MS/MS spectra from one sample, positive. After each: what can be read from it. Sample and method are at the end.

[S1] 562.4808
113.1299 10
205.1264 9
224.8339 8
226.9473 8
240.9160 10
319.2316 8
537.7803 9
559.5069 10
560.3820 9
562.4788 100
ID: Ion formula C33H65NNaO4+; adduct and structure open. Another ion of the same compound would help confirm this. Retention time: 583 s.

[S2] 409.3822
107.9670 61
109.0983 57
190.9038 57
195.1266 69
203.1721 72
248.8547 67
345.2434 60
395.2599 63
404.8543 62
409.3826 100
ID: Best ion formula, uncertain: C30H49+. A better scan would help confirm this. Some main peaks are unassigned, so the spectrum may be mixed. Retention time: 581 s.

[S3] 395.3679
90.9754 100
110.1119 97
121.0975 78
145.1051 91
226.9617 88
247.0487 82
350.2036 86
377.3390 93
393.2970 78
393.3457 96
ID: Unknown. Retention time: 573 s.

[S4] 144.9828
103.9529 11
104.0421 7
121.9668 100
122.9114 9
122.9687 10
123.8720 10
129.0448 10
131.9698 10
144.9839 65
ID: Ion formula C5H2N2NaS+; adduct and structure open. A better scan would help confirm this. Some main peaks are unassigned, so the spectrum may be mixed. Retention time: 584 s.

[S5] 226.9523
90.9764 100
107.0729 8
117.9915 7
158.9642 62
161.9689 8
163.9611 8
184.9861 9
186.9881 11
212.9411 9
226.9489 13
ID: Likely salt cluster ion: C3HO4F3Na3+. A better scan would help confirm this. Retention time: 596 s.

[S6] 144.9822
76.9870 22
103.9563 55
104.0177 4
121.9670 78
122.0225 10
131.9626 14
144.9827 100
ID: Reads as inorganic or metal-containing ion. Retention time: 579 s.

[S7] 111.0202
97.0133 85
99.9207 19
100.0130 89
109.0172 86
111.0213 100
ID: Best ion formula, uncertain: C2H8O3P+. A better scan would help confirm this. Retention time: 567 s.

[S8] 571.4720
95.0842 10 C7H11+
177.1676 10
284.2281 9
319.2033 10
324.9759 9
411.3629 100 C29H47O+
411.4228 9
411.4602 10
412.3637 43
413.3691 19
ID: Best ion formula, uncertain: C37H63O4+. A better scan would help confirm this. Retention time: 590 s.

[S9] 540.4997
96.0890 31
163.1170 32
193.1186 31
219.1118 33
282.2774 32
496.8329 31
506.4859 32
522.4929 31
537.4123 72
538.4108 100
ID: Best ion formula, uncertain: C33H66NO4+. Some main peaks are unassigned, so the spectrum may be mixed. Retention time: 587 s.

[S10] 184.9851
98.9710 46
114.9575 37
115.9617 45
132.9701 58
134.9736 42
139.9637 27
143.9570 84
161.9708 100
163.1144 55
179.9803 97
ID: Reads as inorganic or metal-containing ion. A better scan would help confirm this. Retention time: 581 s.

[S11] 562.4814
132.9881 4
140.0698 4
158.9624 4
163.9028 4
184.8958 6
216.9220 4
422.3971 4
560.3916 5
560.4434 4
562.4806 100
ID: Ion formula C33H65NNaO4+; adduct and structure open. Another ion of the same compound would help confirm this. Retention time: 584 s.

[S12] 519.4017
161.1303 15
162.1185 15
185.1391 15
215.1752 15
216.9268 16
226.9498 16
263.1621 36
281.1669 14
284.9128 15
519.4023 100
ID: Best ion formula, uncertain: C32H55O5+. A better scan would help confirm this. Some main peaks are unassigned, so the spectrum may be mixed. Retention time: 580 s.

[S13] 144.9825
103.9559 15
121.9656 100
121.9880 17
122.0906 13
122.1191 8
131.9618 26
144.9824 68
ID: Reads as inorganic or metal-containing ion. Retention time: 571 s.

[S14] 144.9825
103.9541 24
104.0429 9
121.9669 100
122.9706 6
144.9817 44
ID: Best ion formula, uncertain: C5H2N2NaS+. A better scan would help confirm this. Some main peaks are unassigned, so the spectrum may be mixed. Retention time: 576 s.

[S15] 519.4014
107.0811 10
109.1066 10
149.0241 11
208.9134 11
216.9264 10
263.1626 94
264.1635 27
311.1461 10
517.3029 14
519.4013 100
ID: Best ion formula, uncertain: C32H55O5+. A better scan would help confirm this. Retention time: 583 s.

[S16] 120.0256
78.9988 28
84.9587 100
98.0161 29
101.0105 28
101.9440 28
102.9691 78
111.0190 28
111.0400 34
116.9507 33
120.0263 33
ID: Reads as inorganic or metal-containing ion. A better scan would help confirm this. Retention time: 600 s.

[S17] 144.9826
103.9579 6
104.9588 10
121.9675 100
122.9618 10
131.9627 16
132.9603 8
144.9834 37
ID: Reads as inorganic or metal-containing ion. Retention time: 583 s.

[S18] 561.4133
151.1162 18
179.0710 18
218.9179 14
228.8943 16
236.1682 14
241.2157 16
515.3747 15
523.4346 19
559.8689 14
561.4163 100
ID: Best ion formula, uncertain: C34H57O6+. Some main peaks are unassigned, so the spectrum may be mixed. Retention time: 567 s.

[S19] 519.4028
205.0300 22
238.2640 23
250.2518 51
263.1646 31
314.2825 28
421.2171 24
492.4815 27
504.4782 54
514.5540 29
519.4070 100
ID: Best ion formula, uncertain: C32H55O5+. A better scan would help confirm this. Some main peaks are unassigned, so the spectrum may be mixed. Retention time: 584 s.

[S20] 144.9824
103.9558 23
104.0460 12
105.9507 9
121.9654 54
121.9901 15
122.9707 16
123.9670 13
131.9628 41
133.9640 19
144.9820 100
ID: Reads as inorganic or metal-containing ion. Retention time: 573 s.

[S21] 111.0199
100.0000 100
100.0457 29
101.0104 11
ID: Best ion formula, uncertain: C2H8O3P+. A better scan would help confirm this. Retention time: 577 s.

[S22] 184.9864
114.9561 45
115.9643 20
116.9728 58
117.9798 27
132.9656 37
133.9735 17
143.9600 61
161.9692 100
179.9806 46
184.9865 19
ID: Reads as inorganic or metal-containing ion. Retention time: 598 s.

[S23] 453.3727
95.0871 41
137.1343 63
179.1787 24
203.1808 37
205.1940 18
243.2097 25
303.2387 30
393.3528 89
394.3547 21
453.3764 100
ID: Losses from the precursor: C2H4O2 to 393.3528. Retention time: 561 s.

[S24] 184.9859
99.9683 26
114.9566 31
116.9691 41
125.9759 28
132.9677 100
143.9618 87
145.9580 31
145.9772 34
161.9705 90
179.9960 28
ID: Reads as inorganic or metal-containing ion. A better scan would help confirm this. Retention time: 589 s.

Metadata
Study organism: Homo sapiens
Mass spectrometer: maXis
Preparation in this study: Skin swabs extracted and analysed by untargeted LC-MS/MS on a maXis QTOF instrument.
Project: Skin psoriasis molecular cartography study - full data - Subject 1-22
Keywords: Skin, Psoriasis
Accession: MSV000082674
